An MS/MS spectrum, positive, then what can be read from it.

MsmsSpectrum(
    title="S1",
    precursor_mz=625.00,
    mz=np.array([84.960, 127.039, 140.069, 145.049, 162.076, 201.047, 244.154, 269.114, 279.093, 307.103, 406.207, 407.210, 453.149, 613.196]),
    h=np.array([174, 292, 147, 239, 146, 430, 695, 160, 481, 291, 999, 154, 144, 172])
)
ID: Likely inorganic or metal-containing ion. A better scan would help confirm this. (p = 0.78). Elutes at 1.5 min.

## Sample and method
Source given for the study: cover crops
Study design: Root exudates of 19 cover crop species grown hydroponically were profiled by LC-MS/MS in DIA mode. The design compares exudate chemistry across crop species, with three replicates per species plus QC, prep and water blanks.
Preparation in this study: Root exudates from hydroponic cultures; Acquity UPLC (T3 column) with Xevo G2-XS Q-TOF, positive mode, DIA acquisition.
Setting: hydroponic
Method: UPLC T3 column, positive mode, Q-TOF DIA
Material: root exudate
Study: CoverCrop RootExudates LCMS/MS DIA
Keywords: cover crops, root exudates
MassIVE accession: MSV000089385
